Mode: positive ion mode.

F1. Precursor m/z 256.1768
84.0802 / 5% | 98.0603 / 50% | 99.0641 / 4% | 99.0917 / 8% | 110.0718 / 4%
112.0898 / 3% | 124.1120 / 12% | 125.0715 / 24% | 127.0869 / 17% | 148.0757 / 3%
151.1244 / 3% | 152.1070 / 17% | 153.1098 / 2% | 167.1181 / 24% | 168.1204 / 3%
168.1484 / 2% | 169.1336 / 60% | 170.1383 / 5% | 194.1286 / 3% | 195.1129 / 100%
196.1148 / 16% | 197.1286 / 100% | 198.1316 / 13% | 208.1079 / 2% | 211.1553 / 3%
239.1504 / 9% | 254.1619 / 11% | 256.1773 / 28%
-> Ion formula probably C11H22N5O2+. Likely class: Carboxylic acids and derivatives. tR 1.1 min.
Chance of each structure for C11H21N5O2 [M+H]+: CC(C)C1NC(=O)C(CCCNC(=N)N)NC1=O (in silico) (0.16); something else (0.84)
Assigned peaks: 84.0802 C5H10N+; 98.0603 C5H8NO+; 99.0917 C5H11N2+; 124.1120 C8H14N+; 125.0715 C6H9N2O+; 127.0869 C6H11N2O+; 152.1070 C9H14NO+; 167.1181 C9H15N2O+ loss of C2H7N3O; 169.1336 C9H17N2O+ loss of C2H5N3O; 195.1129 C10H15N2O2+ loss of CH7N3; 197.1286 C10H17N2O2+ loss of CH5N3; 239.1504 C11H19N4O2+ loss of NH3; 256.1773 precursor

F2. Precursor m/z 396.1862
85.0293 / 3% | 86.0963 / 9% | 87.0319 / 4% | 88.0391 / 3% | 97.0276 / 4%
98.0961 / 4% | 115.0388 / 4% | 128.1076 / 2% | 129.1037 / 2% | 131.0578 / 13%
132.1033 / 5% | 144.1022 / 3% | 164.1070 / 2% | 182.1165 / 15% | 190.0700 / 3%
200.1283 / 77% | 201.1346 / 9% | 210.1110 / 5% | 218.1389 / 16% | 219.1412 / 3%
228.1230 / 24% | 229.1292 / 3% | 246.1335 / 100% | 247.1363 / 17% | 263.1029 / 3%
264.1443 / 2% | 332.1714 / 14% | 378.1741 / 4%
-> Likely formula C16H29NO10 ([M+H]+, ion C16H30NO10+). tR 0.9 min.
Assigned peaks: 86.0963 C5H12N+; 115.0388 C5H7O3+; 182.1165 C10H16NO2+; 200.1283 C10H18NO3+; 218.1389 C10H20NO4+; 228.1230 C11H18NO4+; 246.1335 C11H20NO5+; 332.1714 C15H26NO7+ loss of CH2O2 + H2O; 378.1741 C16H28NO9+ loss of H2O

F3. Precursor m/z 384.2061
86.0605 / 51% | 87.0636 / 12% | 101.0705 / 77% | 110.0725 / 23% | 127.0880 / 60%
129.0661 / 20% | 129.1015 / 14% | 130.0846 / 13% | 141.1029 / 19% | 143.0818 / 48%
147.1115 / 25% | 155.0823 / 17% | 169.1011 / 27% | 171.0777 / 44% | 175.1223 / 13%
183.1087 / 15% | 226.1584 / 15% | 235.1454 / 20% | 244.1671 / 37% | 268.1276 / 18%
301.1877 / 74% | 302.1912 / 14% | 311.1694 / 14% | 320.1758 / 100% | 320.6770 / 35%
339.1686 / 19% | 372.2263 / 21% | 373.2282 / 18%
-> Fragments with one fitting formula: 169.1011 C13H13+, 141.1029 C7H13N2O+, 101.0705 C4H9N2O+, 86.0605 C4H8NO+. No formula scored well. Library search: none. tR 1.1 min.

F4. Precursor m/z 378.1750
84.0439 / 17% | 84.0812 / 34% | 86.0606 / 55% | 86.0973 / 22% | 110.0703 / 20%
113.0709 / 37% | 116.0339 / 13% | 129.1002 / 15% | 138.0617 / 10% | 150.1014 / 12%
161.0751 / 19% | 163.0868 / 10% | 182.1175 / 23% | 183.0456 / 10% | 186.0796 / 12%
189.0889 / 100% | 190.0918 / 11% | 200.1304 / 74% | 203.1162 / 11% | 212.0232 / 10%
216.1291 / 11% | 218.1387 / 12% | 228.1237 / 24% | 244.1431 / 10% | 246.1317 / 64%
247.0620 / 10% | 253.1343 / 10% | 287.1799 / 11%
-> Ion formula probably C16H28NO9+. This scan alone may not settle the call. tR 1.0 min.

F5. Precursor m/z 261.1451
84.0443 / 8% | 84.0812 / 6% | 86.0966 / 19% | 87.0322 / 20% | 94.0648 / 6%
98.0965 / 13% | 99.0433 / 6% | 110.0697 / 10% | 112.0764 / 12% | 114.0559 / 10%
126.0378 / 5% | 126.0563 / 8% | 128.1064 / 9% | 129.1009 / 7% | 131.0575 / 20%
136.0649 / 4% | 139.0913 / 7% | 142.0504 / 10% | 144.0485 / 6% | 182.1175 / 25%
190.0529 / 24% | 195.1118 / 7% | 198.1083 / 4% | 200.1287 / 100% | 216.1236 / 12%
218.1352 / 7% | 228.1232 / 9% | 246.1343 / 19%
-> Ion formula probably C11H21N2O5+. tR 1.0 min.
Assigned peaks: 84.0443 C4H6NO+; 84.0812 C5H10N+; 86.0966 C5H12N+; 94.0648 C6H8N+; 98.0965 C6H12N+; 99.0433 C5H7O2+; 112.0764 C6H10NO+; 128.1064 C7H14NO+; 142.0504 C6H8NO3+; 182.1175 C10H16NO2+ loss of CH5NO3; 195.1118 C10H15N2O2+ loss of CH6O3; 200.1287 C10H18NO3+ loss of CH3NO2; 216.1236 C10H18NO4+ loss of CH3NO

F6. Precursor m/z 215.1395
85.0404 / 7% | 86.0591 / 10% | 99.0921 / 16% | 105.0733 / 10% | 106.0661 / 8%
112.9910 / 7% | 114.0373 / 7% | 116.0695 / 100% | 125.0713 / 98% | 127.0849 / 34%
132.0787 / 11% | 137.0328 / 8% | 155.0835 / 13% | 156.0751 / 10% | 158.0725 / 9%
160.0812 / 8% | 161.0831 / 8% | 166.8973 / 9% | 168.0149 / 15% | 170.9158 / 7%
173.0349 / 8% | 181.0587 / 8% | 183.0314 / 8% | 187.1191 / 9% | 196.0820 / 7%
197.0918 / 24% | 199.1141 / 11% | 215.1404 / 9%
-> Likely formula C10H18N2O3 ([M+H]+, ion C10H19N2O3+). This scan alone may not settle the call. tR 1.1 min.
Assigned peaks: 85.0404 C3H5N2O+; 86.0591 C4H8NO+; 99.0921 C5H11N2+; 106.0661 C7H8N+; 116.0695 C5H10NO2+ loss of C5H9NO; 125.0713 C6H9N2O+ loss of C4H10O2; 215.1404 precursor

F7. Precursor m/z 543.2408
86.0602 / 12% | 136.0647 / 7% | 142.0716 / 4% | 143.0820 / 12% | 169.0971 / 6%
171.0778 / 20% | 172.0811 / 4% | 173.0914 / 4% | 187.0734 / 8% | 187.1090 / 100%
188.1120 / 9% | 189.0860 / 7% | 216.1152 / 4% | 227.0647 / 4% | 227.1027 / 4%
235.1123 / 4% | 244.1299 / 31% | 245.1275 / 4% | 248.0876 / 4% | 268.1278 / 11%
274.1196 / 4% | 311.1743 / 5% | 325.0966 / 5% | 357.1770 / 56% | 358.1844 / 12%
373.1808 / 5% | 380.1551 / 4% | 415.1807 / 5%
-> Likely formula C22H34N6O10 ([M+H]+, ion C22H35N6O10+). tR 1.1 min.
Assigned peaks: 86.0602 C4H8NO+; 143.0820 C6H11N2O2+; 169.0971 C8H13N2O2+; 173.0914 C7H13N2O3+; 187.0734 C8H7N6+; 189.0860 C7H13N2O4+; 244.1299 C10H18N3O4+; 245.1275 C14H17N2O2+; 311.1743 C19H23N2O2+; 415.1807 C17H27N4O8+

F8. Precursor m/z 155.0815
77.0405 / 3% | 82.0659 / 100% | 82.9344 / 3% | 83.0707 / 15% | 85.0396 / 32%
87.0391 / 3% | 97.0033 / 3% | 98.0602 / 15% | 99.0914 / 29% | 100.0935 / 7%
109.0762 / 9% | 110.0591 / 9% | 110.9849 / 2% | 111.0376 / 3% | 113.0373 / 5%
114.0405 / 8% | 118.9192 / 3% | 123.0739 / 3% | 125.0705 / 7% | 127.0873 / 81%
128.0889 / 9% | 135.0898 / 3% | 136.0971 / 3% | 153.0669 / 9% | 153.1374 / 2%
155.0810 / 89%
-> Likely Cyclo-prolylglycine, O=C1NCC(=O)N2CCCC12 or a close isomer (C7H10N2O2, [M+H]+). Likely class: Carboxylic acids and derivatives. tR 0.9 min.
Chance of each structure for C7H10N2O2 [M+H]+: Cyclo-prolylglycine, O=C1NCC(=O)N2CCCC12 (0.80); 3-prop-2-enylpiperazine-2,5-dione, C=CCC1NC(=O)CNC1=O (0.08); something else (0.12)
Assigned peaks: 82.0659 C5H8N+ loss of C2H3NO2; 85.0396 C3H5N2O+ loss of C4H6O; 98.0602 C5H8NO+ loss of C2H3NO; 99.0914 C5H11N2+ loss of C2O2; 109.0762 C6H9N2+ loss of CH2O2; 110.0591 C6H8NO+ loss of CH3NO; 125.0705 C6H9N2O+ loss of CH2O; 127.0873 C6H11N2O+ loss of CO; 155.0810 precursor

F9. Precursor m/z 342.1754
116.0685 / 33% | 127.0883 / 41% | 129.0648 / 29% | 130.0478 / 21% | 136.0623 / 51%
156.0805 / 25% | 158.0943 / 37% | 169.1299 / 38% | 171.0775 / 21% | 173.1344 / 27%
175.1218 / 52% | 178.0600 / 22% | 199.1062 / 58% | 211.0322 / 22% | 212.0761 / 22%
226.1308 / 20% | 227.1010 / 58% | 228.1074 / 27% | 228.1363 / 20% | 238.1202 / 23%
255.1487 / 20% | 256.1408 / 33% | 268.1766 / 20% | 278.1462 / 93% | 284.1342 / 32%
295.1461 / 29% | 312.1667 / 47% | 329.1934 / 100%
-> No formula scored well. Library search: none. tR 1.1 min.

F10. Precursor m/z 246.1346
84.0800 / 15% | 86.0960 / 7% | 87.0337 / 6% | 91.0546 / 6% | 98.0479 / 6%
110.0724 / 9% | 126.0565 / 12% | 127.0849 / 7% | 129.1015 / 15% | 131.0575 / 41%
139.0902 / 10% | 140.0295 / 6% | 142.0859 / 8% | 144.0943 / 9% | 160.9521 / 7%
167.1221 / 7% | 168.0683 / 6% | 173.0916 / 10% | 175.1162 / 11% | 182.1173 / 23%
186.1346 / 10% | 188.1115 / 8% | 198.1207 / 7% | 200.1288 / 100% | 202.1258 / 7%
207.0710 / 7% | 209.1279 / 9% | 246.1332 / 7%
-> Ion formula probably C11H20NO5+. Likely class: Carboxylic acids and derivatives. tR 1.0 min.
Assigned peaks: 84.0800 C5H10N+; 86.0960 C5H12N+; 91.0546 C7H7+; 142.0859 C7H12NO2+; 182.1173 C10H16NO2+ loss of CH2O2 + H2O; 200.1288 C10H18NO3+ loss of CH2O2; 246.1332 precursor

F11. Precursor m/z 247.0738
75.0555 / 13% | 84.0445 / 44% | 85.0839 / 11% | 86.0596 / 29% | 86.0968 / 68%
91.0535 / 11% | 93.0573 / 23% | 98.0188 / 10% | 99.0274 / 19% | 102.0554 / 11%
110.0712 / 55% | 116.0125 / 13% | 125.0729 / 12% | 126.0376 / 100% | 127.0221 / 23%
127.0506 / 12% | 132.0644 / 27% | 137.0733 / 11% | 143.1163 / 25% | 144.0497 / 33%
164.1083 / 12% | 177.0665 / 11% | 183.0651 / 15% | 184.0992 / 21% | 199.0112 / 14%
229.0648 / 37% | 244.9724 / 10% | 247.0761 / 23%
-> Ion formula probably C9H15N2O4S+. This scan alone may not settle the call. tR 1.1 min.
Assigned peaks: 75.0555 C2H7N2O+; 84.0445 C4H6NO+; 86.0596 C4H8NO+; 86.0968 C5H12N+; 91.0535 C7H7+; 93.0573 C6H7N+•; 102.0554 C4H8NO2+; 126.0376 C6H8NS+; 127.0221 C6H7OS+; 127.0506 C5H7N2O2+; 177.0665 C9H9N2O2+ loss of H6O2S; 183.0651 C9H11O4+ loss of H4N2S; 229.0648 C9H13N2O3S+ loss of H2O; 247.0761 precursor

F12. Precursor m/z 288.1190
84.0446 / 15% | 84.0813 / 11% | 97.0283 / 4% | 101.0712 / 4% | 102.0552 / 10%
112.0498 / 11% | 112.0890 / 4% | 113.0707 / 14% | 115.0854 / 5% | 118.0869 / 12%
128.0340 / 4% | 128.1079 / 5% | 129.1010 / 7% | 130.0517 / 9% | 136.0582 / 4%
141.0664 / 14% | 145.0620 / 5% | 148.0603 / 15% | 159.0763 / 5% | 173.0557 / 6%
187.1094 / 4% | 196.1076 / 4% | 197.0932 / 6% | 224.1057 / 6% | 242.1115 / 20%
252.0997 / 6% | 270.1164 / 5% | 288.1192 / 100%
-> Likely formula C11H17N3O6 ([M+H]+, ion C11H18N3O6+). tR 1.0 min.
Chance of each structure for C11H17N3O6 [M+H]+: 2-[(2-oxopiperidin-3-yl)carbamoylamino]pentanedioic acid, O=C(O)CCC(NC(=O)NC1CCCNC1=O)C(=O)O (0.32); something else (0.68)
Assigned peaks: 84.0446 C4H6NO+; 84.0813 C5H10N+; 97.0283 C5H5O2+; 101.0712 C4H9N2O+; 102.0552 C4H8NO2+; 112.0498 C4H6N3O+; 113.0707 C5H9N2O+; 118.0869 C5H12NO2+; 128.0340 C5H6NO3+; 128.1079 C7H14NO+; 130.0517 C8H6N2+•; 141.0664 C6H9N2O2+; 148.0603 C5H10NO4+; 159.0763 C6H11N2O3+; 173.0557 C6H9N2O4+; 196.1076 C9H14N3O2+ loss of C2H4O4; 288.1192 precursor

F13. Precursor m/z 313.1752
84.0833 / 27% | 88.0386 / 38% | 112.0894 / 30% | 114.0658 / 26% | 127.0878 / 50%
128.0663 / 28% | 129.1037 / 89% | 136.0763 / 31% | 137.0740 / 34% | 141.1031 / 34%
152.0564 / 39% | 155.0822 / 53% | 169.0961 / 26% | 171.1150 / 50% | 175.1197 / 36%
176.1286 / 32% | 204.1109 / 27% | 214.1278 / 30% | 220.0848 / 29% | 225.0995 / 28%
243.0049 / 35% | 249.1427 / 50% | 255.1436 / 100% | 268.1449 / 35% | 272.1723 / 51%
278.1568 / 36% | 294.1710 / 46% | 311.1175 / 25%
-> Fragments with one fitting formula: 141.1031 C7H13N2O+, 136.0763 C8H10NO+, 114.0658 C4H8N3O+, 88.0386 C3H6NO2+. No formula scored well. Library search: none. tR 1.0 min.

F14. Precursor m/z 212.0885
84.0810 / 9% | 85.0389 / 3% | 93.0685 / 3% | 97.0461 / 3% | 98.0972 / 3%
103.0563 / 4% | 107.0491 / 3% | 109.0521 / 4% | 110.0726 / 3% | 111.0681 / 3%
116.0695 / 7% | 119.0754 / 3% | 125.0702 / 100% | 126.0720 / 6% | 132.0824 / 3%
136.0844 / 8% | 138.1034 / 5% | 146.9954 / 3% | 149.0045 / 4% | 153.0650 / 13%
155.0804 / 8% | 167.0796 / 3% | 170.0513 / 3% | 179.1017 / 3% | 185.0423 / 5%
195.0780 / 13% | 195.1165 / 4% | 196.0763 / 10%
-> Ion formula probably C8H15NNaO4+. Another ion of the same compound would help confirm this. Some main peaks are unassigned, so the spectrum may be mixed. tR 1.0 min.

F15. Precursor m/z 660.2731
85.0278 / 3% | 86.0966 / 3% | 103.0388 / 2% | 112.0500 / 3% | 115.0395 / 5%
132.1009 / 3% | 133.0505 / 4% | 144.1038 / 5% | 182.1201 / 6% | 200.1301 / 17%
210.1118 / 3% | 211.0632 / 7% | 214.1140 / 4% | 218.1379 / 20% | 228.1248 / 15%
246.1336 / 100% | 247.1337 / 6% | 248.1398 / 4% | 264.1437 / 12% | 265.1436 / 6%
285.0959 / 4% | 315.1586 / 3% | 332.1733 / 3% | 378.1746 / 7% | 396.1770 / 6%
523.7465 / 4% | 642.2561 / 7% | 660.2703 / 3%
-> No formula scored well. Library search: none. tR 1.0 min.

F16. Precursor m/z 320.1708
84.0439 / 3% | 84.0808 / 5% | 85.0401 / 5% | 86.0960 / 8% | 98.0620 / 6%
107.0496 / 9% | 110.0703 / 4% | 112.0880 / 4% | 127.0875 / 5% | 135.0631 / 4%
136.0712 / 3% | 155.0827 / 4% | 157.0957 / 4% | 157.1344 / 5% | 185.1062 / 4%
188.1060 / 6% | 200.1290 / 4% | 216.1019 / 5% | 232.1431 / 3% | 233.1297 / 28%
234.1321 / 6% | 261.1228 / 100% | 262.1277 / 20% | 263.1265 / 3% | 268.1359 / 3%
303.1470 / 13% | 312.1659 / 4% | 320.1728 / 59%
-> [M+H]+ of C15H21N5O3; a weak lead is N=C(N)NCCCC1NC(=O)C(Cc2ccc(O)cc2)NC1=O or something close to it. tR 1.0 min.
Chance of each structure for C15H21N5O3 [M+H]+: N=C(N)NCCCC1NC(=O)C(Cc2ccc(O)cc2)NC1=O (0.64); something else (0.36)
Assigned peaks: 84.0808 C5H10N+; 85.0401 C3H5N2O+; 86.0960 C5H12N+; 107.0496 C7H7O+; 110.0703 C5H8N3+; 157.1344 C8H17N2O+; 185.1062 C12H13N2+; 188.1060 C12H14NO+; 216.1019 C13H14NO2+; 233.1297 C13H17N2O2+ loss of C2H5N3O; 261.1228 C14H17N2O3+ loss of CH5N3; 320.1728 precursor

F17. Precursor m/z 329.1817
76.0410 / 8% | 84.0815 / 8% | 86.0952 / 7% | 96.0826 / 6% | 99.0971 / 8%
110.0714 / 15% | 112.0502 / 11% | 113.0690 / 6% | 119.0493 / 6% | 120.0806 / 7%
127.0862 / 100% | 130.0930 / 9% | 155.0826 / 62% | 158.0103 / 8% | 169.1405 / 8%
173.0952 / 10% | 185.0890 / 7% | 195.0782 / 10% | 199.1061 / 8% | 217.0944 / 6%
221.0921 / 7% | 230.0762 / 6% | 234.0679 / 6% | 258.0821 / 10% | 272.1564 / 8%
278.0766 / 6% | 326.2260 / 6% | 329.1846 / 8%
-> Ion formula probably C14H25N4O5+. This scan alone may not settle the call. tR 1.1 min.
Assigned peaks: 84.0815 C5H10N+; 110.0714 C5H8N3+; 112.0502 C4H6N3O+; 119.0493 C8H7O+; 120.0806 C8H10N+; 127.0862 C6H11N2O+; 173.0952 C12H13O+; 221.0921 C11H13N2O3+; 230.0762 C8H12N3O5+ loss of C6H13N; 329.1846 precursor

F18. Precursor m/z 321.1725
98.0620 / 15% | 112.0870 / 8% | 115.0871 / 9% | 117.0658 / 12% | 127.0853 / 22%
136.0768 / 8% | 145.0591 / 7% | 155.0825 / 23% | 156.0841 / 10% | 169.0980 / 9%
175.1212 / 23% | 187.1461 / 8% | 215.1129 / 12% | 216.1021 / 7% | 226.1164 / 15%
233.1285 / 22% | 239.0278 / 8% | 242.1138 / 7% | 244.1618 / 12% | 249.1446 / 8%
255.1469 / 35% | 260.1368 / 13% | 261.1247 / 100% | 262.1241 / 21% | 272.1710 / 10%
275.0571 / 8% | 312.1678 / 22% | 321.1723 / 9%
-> Fragments with one fitting formula: 117.0658 C4H9N2O2+, 115.0871 C5H11N2O+. No formula scored well. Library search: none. tR 1.0 min.

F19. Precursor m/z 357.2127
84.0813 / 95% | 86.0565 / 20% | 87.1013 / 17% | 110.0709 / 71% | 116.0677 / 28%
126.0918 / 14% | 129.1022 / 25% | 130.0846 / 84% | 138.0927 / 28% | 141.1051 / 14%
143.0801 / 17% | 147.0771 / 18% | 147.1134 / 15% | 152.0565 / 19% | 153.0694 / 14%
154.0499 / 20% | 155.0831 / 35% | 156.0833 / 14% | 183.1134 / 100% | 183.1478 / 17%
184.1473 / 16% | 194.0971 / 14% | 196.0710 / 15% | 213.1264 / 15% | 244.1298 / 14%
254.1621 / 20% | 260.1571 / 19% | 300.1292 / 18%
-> Ion formula probably C16H29N4O5+. This scan alone may not settle the call. tR 1.0 min.
Assigned peaks: 84.0813 C5H10N+; 110.0709 C5H8N3+; 126.0918 C7H12NO+; 129.1022 C6H13N2O+; 147.0771 C5H11N2O3+; 147.1134 C6H15N2O2+; 153.0694 C12H9+; 154.0499 C7H8NO3+; 183.1134 C9H15N2O2+; 194.0971 C14H12N+; 196.0710 C8H10N3O3+; 244.1298 C10H18N3O4+; 254.1621 C13H22N2O3+•

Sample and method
Species: Peptoniphilus lacrimalis
MS platform: maXis
Strain: Peptoniphilus lacrimalis DNF00528
Time: 72 h anaerobic incubation
Medium: fecal culture medium with bile salts
Extract: methanol
Method: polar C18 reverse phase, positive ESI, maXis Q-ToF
Material: bacterial culture
Title: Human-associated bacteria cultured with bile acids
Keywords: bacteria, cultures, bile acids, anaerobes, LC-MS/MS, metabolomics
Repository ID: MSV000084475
